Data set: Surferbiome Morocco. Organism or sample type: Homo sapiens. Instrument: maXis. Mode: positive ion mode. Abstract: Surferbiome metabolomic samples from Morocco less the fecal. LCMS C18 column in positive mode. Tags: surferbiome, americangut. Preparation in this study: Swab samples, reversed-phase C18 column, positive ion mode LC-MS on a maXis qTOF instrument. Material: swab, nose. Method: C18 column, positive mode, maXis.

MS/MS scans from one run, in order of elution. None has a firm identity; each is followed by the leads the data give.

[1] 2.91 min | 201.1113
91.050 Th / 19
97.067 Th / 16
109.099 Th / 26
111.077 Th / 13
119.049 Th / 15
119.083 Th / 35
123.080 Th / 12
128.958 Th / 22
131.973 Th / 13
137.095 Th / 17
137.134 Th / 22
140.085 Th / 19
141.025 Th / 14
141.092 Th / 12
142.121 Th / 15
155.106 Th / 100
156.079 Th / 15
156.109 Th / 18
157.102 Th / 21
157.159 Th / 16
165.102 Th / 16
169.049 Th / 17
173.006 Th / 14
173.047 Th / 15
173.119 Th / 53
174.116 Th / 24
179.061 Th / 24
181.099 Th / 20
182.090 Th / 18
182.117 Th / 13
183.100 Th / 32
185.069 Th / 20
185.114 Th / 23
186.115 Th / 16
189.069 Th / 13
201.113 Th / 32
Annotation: [M+Na]+ of C8H18O4; best candidate, uncertain: 2-(2-(2-ethoxyethoxy)ethoxy)ethanol, COCCOCCOCCOC.

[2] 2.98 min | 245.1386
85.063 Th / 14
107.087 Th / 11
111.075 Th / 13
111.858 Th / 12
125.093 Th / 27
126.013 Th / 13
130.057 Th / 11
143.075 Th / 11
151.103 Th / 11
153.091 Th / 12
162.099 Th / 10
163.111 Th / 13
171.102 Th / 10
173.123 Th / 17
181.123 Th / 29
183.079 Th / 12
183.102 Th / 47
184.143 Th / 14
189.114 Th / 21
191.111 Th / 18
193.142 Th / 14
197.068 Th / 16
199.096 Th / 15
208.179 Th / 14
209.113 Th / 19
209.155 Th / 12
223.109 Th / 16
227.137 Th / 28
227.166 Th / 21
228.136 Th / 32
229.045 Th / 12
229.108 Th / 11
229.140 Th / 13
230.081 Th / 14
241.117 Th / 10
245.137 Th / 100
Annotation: Losses from the precursor: C2H6O to 199.096, CH2O2 + H2O to 181.123. Small ions: 107.087 C8H11+. Formula: undetermined. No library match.

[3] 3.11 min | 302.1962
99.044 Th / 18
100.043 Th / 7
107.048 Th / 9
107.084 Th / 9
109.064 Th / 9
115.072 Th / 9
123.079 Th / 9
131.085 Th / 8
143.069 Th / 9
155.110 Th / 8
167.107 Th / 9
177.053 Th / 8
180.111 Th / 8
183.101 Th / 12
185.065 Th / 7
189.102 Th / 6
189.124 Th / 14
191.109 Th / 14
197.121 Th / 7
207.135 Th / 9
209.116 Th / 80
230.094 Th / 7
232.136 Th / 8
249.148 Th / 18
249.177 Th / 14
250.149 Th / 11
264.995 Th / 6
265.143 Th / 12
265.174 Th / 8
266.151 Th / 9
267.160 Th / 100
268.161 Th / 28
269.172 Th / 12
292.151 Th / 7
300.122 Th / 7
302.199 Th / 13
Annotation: Losses from the precursor: H2O + NH3 to 267.160. Small ions: 155.110 C9H15O2+. Formula: undetermined. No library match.

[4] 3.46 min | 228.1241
95.084 Th / 6
99.043 Th / 7
105.032 Th / 26
106.036 Th / 5
106.073 Th / 4
107.082 Th / 4
109.069 Th / 3
112.087 Th / 3
123.093 Th / 3
126.865 Th / 4
127.078 Th / 10 C7H11O2+
127.110 Th / 10
133.098 Th / 4
139.077 Th / 4
145.105 Th / 4
149.060 Th / 100 C9H9O2+
149.135 Th / 5
150.063 Th / 11
151.107 Th / 4
153.091 Th / 6 C9H13O2+
167.101 Th / 4
169.085 Th / 3
181.118 Th / 5
191.059 Th / 4
191.113 Th / 7
191.141 Th / 6
192.144 Th / 4
193.084 Th / 3
199.043 Th / 5
209.117 Th / 8
209.153 Th / 11
211.096 Th / 42
212.097 Th / 7
213.046 Th / 3
213.133 Th / 4
215.094 Th / 4
Annotation: Tentative composition C11H18NO4+. This spectrum alone may not be enough to confirm it. Confidence 0.59.
Possible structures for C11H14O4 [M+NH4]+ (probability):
- 40% 2-(2-Hydroxyethoxy)ethyl benzoate, O=C(OCCOCCO)c1ccccc1
- 60% not listed

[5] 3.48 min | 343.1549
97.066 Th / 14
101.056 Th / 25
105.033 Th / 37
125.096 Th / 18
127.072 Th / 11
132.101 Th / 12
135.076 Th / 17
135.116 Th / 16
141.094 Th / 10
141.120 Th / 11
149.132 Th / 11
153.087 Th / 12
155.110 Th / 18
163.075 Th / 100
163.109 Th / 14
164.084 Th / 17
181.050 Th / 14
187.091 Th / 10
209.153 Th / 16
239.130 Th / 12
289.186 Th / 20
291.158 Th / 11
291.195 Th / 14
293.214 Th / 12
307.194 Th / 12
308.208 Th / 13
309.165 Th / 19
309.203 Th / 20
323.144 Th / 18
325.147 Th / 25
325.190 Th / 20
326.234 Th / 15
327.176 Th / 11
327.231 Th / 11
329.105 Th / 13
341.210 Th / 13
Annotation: Losses from the precursor: H2O to 325.147, H2S to 309.165. Small ions: 155.110 C9H15O2+, 141.094 C8H13O2+. Formula: undetermined. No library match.

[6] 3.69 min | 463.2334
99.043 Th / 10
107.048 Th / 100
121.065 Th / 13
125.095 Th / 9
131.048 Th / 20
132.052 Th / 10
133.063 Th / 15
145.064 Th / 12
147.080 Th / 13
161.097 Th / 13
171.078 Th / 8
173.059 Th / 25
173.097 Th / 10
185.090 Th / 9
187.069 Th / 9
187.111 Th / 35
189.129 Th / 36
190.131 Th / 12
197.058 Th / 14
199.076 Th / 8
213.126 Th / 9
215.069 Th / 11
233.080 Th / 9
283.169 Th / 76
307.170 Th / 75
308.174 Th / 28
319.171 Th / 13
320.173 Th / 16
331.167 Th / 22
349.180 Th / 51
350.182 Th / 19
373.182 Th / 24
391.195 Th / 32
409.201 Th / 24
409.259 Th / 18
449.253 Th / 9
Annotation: Losses from the precursor: 3 H2O to 409.201, C6H12O6 to 283.169. Formula: undetermined. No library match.

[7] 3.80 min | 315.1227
96.088 Th / 2
98.973 Th / 3
99.061 Th / 3
105.034 Th / 12 C7H5O+
106.035 Th / 4
107.082 Th / 4
123.080 Th / 3
124.988 Th / 2
125.062 Th / 3
127.008 Th / 2
127.110 Th / 3
131.089 Th / 3
136.952 Th / 3
137.059 Th / 3
139.068 Th / 3
141.997 Th / 3
149.022 Th / 3
149.059 Th / 100 C7H10NaO2+
150.062 Th / 14
153.091 Th / 2
167.103 Th / 4
173.105 Th / 3
193.086 Th / 3
203.090 Th / 3
209.119 Th / 4 C12H17O3+
210.116 Th / 4
213.173 Th / 4
224.158 Th / 2
230.093 Th / 3
269.180 Th / 3
279.144 Th / 3
295.186 Th / 3
296.193 Th / 3
297.076 Th / 3
299.203 Th / 4
315.126 Th / 3 precursor
Annotation: Tentative composition C16H20NaO5+. Confidence 0.57.

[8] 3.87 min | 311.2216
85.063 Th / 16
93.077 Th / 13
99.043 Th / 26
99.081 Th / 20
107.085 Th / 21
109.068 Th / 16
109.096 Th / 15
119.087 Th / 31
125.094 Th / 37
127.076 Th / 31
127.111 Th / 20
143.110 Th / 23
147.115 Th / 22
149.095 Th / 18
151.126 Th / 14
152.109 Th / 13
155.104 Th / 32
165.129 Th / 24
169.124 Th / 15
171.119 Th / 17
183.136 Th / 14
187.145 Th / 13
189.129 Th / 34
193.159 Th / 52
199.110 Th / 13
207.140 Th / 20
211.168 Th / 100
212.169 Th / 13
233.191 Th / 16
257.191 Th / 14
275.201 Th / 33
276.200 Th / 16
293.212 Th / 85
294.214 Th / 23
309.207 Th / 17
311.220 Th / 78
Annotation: Losses from the precursor: H2O to 293.212, 2 H2O to 275.201. Formula candidates: C14H27N6O2+, score 0.70; C16H32NaO4+, score 0.11. If right, neutral C14H26N6O2, [M+H]+. If C14H27N6O2+: fragments: 293.212 C14H25N6O+, 275.201 C14H23N6+, 211.168 C9H19N6+, 187.145 C9H19N2O2+, 183.136 C7H15N6+, 169.124 C10H17O2+, 152.109 C9H14NO+, 151.126 C9H15N2+, 147.115 C6H15N2O2+, 127.076 C7H11O2+, 119.087 C9H11+, 107.085 C8H11+, 99.081 C6H11O+. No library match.
